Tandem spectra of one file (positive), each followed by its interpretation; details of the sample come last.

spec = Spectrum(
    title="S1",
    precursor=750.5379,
    msms=[(86.0972,12,"C5H12N+"),(91.0538,24,"C7H7+"),(97.0687,9),(107.0852,10,"C8H11+"),(109.1016,13,"C8H13+"),(117.0719,8),(120.9662,11),(121.0981,10),(133.0852,13),(135.1134,9),(143.1062,9,"C8H15O2+"),(145.1207,8,"C8H17O2+"),(146.9827,19,"C4H4O4P+"),(151.1498,9),(164.0052,26),(184.0714,44),(189.1617,8),(193.0788,13),(203.1782,12,"C15H23+"),(279.2599,14),(305.2902,10),(361.2711,73,"C23H37O3+"),(362.2723,29),(364.2626,18),(385.2733,100),(386.2799,31,"C21H41NO3P+"),(387.2813,20),(390.2838,19),(391.2804,12,"C24H39O4+"),(571.4756,8,"C37H63O4+ (loss of C6H14NO3P)"),(608.5038,10),(609.5297,20),(610.5181,11),(704.4847,11),(747.5058,11),(748.5380,9)]
)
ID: Best ion formula, uncertain: C43H77NO7P+. Likely class: Glycerophospholipids. (p = 0.74). RT = 526 s

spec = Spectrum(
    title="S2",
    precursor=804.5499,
    msms=[(109.1014,5,"C8H13+"),(133.0854,6),(146.9831,27,"C4H4O4P+"),(164.9926,6),(177.1108,5),(184.0729,100,"C5H15NO4P+"),(185.0738,6),(205.1469,7),(417.2926,5),(599.4930,5),(619.4586,5),(621.4756,14),(622.4916,6,"C37H69NO4P+ (loss of C9H10O4)"),(623.4881,6),(624.4980,4),(745.4682,11),(746.4880,4),(747.4998,6,"C43H72O8P+ (loss of C3H7N)"),(804.5498,16,"precursor")]
)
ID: Likely formula C46H78NO8P ([M+H]+, ion C46H79NO8P+). Likely class: Glycerophospholipids. (p = 0.83). RT = 526 s

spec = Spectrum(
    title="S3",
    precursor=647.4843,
    msms=[(89.0590,4),(90.9784,4,"C3NaO2+"),(103.0807,5),(123.0426,7),(123.0793,5),(134.0858,4),(135.1114,7),(137.1350,5),(138.1334,5),(176.9858,5),(184.0683,5),(208.1109,4),(223.0995,5),(224.9742,5),(251.1210,5),(257.0744,4),(264.2626,14),(273.1209,4),(305.1669,4),(333.2367,19,"C19H34NaO3+"),(334.2422,6),(337.2336,100,"C18H34NaO4+"),(338.2318,15),(367.2436,6,"C19H36NaO5+"),(419.2191,5),(440.0873,5),(526.2418,5),(637.9082,7),(645.4898,7),(647.4857,28,"precursor")]
)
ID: Best ion formula, uncertain: C37H68NaO7+. Another ion of the same compound would help confirm this. (p = 0.74). RT = 530 s

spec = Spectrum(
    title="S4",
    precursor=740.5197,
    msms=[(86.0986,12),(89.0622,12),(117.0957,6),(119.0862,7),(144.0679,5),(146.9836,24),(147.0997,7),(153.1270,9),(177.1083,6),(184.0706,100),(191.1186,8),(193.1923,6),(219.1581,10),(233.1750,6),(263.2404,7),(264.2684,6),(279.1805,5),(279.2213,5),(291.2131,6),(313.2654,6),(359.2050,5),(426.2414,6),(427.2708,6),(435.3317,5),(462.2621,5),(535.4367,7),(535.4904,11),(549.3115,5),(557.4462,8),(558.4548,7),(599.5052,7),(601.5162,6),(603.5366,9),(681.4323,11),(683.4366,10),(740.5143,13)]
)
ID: Best ion formula, uncertain: C41H75NO8P+. RT = 533 s

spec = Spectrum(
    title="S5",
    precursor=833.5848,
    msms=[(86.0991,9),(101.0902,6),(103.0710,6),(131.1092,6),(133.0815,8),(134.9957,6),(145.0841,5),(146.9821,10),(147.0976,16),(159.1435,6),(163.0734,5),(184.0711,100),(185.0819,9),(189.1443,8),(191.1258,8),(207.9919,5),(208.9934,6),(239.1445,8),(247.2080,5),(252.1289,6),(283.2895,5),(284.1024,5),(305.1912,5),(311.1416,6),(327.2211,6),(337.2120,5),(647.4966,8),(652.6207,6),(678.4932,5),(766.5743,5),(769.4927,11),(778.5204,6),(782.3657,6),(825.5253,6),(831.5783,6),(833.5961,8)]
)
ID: Best ion formula, uncertain: C48H83NO8P+. Likely class: Glycerophospholipids. The selected precursor is its M+1 isotope peak. (p = 0.80). RT = 536 s

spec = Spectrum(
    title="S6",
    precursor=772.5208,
    msms=[(89.0601,8),(95.0865,7,"C7H11+"),(99.0803,5,"C6H11O+"),(103.0760,6,"C5H11O2+"),(120.9636,8),(135.1145,7),(137.1009,6),(144.1107,6),(145.0824,8),(145.9975,9),(146.9780,6),(147.1040,16),(164.0087,20),(167.9780,6),(173.1149,5),(175.1293,6),(177.1185,6),(181.0799,8),(184.0717,100,"C5H15NO4P+"),(191.1275,12,"C9H19O4+"),(217.1703,5),(230.0831,5,"C13H12NO3+"),(302.1120,6,"C13H21NO5P+"),(342.3090,9),(385.2535,7),(386.2637,6),(390.2639,7,"C23H36NO4+"),(463.2237,7,"C25H36O6P+"),(491.2712,5),(629.5160,10),(631.5008,15),(635.5450,7),(729.4739,12),(730.4815,11,"C42H69NO7P+ (loss of C3H6)"),(770.4814,7),(772.5305,12,"precursor")]
)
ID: Best ion formula, uncertain: C45H75NO7P+. This scan alone may not settle the call. (p = 0.71). RT = 540 s

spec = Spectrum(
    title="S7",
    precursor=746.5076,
    msms=[(91.0542,6,"C7H7+"),(103.0788,6),(107.0850,6,"C8H11+"),(109.1019,12,"C8H13+"),(119.0858,9,"C9H11+"),(120.9661,14),(125.1000,6),(133.0848,20),(135.1176,14,"C10H15+"),(145.9981,8,"C2H6NNaO3P+"),(147.1025,14,"C7H15O3+"),(164.0091,40),(177.1116,7),(184.0719,100),(191.1812,6),(203.1761,6),(205.1348,7),(263.2397,6),(269.2202,5),(279.2643,23,"C17H36NaO+"),(361.2710,36),(362.2738,6),(385.2325,7),(385.2698,9),(386.2750,6),(387.2845,16,"C23H40NaO3+"),(390.2787,16),(417.2439,6),(463.2231,15,"C23H37NaO6P+"),(603.5275,38),(604.5352,15),(605.4852,19),(609.5273,9),(703.4694,32,"C39H69NaO7P+ (loss of C2H5N)"),(704.4696,10),(746.5104,18,"precursor")]
)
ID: Best ion formula, uncertain: C41H74NNaO7P+. Another ion of the same compound would help confirm this. (p = 0.83). RT = 549 s

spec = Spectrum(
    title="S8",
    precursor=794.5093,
    msms=[(89.0621,5),(103.0764,6,"C5H11O2+"),(109.1040,5),(117.0997,8),(133.0859,11),(135.0021,8),(143.0991,5),(145.0798,5),(147.1030,8),(163.0975,5,"C7H15O4+"),(177.1136,5),(184.0748,100),(185.0762,10),(186.0767,7),(186.9967,6),(191.1233,10),(199.1000,8),(209.0789,5),(243.1237,6),(310.2302,7),(365.0932,5),(366.1952,5),(463.2968,5),(467.3218,6),(488.7826,5),(503.2998,5),(520.2957,5,"C30H44NNaO3P+"),(619.4119,5),(651.5241,11),(655.4907,5),(669.4931,5),(725.5508,9),(727.5646,8),(728.5731,6),(792.4864,6),(794.5112,14,"precursor")]
)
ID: Best ion formula, uncertain: C45H74NNaO7P+. Another ion of the same compound would help confirm this. (p = 0.68). RT = 550 s

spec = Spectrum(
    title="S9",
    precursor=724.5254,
    msms=[(95.0858,6,"C7H11+"),(97.0652,6,"C6H9O+"),(107.0883,5),(119.0868,7,"C9H11+"),(121.1020,8,"C9H13+"),(129.0559,4,"C6H9O3+"),(131.0825,4),(133.1021,8,"C10H13+"),(135.1180,6,"C10H15+"),(145.0992,5),(161.1316,5,"C12H17+"),(175.1488,5,"C13H19+"),(184.0688,5),(185.1294,5),(201.1640,5,"C15H21+"),(203.1781,21,"C15H23+"),(266.2845,10,"C18H36N+"),(269.2217,7),(270.2305,5),(279.2663,25,"C19H35O+"),(330.2740,5),(361.2709,100,"C23H37O3+"),(362.2753,28),(364.2581,27,"C18H39NO4P+"),(365.2638,7),(542.4850,6),(544.5062,5,"C36H66NO2+ (loss of C5H9O5P)"),(583.5053,8,"C39H67O3+ (loss of C2H8NO4P)")]
)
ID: Tentatively the lipid PE O-36:5 (C41H74NO7P, [M+H]+). (p = 0.54). RT = 556 s

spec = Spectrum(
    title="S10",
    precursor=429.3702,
    msms=[(95.0869,6,"C7H11+"),(104.0614,7),(109.1072,8),(119.0836,8),(123.0556,6),(136.0839,5),(137.0897,10),(158.9686,16),(163.0772,10),(165.0909,100,"C10H13O2+"),(166.0928,7),(168.1523,8),(179.1100,6),(184.8963,8),(217.0997,5),(311.2929,6,"C20H39O2+ (loss of C9H10)")]
)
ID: Best ion formula, uncertain: C29H49O2+. (p = 0.54). RT = 559 s

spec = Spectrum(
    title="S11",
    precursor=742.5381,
    msms=[(109.1028,4),(133.0929,4),(146.9778,5),(184.0724,100,"C5H15NO4P+"),(191.1322,5),(263.2359,4,"C18H31O+"),(279.2660,5,"C19H35O+"),(463.2227,5),(601.5176,7,"C39H69O4+ (loss of C2H8NO4P)"),(603.5331,31,"C39H71O4+ (loss of C2H6NO4P)"),(604.5385,13),(605.4880,4,"C34H70O6P+ (loss of C7H7NO2)"),(703.4692,11)]
)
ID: Best ion formula, uncertain: C41H77NO8P+. Likely class: Glycerophospholipids. (p = 0.80). RT = 561 s

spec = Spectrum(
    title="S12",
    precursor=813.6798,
    msms=[(133.0918,5),(147.1010,6,"C7H15O3+"),(177.1106,5),(184.0717,100,"C5H15NO4P+"),(185.0754,10),(191.1276,11)]
)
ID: Likely formula C47H93N2O6P ([M+H]+, ion C47H94N2O6P+). Likely class: Sphingolipids. (p = 0.90). RT = 567 s

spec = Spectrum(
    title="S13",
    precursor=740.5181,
    msms=[(95.0877,6),(115.0788,10),(117.0903,5,"C6H13O2+"),(119.0938,4),(123.1176,6,"C9H15+"),(133.0840,14),(145.1241,5),(146.9849,17,"C4H4O4P+"),(147.0975,5),(149.1268,5),(161.1134,6),(177.1106,6),(184.0731,100,"C5H15NO4P+"),(191.1283,11,"C9H19O4+"),(199.0983,6),(205.1425,7,"C10H21O4+"),(221.1348,7),(282.2799,6,"C18H36NO+"),(301.1711,4),(309.1600,5,"C17H26O3P+"),(315.1830,6),(319.2456,5,"C17H35O5+"),(337.1235,5),(337.2708,4,"C21H37O3+"),(341.2084,4),(343.0978,4),(403.2296,4),(557.4588,7),(601.5168,9,"C39H69O4+ (loss of C2H6NO4P)"),(602.5262,9),(603.5297,31),(680.4797,5),(737.3716,4)]
)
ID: Best ion formula, uncertain: C41H75NO8P+. RT = 568 s

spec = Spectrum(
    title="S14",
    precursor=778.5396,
    msms=[(89.0604,10),(99.0739,7),(103.0736,7),(133.0867,41),(134.0868,6),(139.0728,6),(146.9801,12),(147.1019,18,"C7H15O3+"),(157.1194,5),(159.1370,6,"C9H19O2+"),(173.1095,6),(175.1432,7),(177.1125,10),(178.1170,7),(184.0715,100,"C5H15NO4P+"),(191.1282,8,"C9H19O4+"),(193.1163,6),(199.0974,7,"C10H15O4+"),(203.1667,7),(205.1392,12),(206.1665,6),(219.1589,8,"C11H23O4+"),(233.1716,9),(235.1611,9),(249.1685,15,"C12H25O5+"),(262.2068,6),(295.2224,6),(359.2061,7),(389.2541,6),(431.2683,9,"C26H40O3P+"),(575.4774,6),(595.4891,5),(597.4810,19),(718.4725,6),(719.4542,8),(721.4818,7,"C41H70O8P+ (loss of C3H7N)")]
)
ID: Likely formula C44H76NO8P ([M+H]+, ion C44H77NO8P+). Likely class: Glycerophospholipids. This scan alone may not settle the call. (p = 0.78). RT = 572 s

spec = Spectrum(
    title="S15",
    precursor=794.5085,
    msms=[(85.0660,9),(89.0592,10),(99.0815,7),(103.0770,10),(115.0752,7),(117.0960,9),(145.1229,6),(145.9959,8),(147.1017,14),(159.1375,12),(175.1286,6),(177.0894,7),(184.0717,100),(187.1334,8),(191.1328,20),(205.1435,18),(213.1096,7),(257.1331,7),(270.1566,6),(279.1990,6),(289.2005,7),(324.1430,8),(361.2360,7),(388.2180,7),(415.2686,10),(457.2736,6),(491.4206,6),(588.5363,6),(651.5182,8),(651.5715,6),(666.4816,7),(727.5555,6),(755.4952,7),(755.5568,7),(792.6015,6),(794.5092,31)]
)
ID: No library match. Formula: undetermined. By mass alone: 99.0815 C6H11O+, 89.0592 C4H9O2+, 85.0660 C5H9O+. RT = 578 s

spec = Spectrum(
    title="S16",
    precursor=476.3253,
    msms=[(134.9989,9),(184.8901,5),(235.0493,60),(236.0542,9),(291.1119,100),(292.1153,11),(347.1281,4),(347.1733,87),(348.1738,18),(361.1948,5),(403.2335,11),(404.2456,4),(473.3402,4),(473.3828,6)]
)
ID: Ion formula C28H47NO3P+; adduct and structure open. This scan alone may not settle the call. Much of the strong signal is not assigned to this ion. RT = 579 s

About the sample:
Sample origin: Mus musculus
MS platform: maXis 4G
Material: feces
Extract: methanol-water (7:3)
Treatment: glycocholic acid gavage
Title: Bile acids gavage experiment
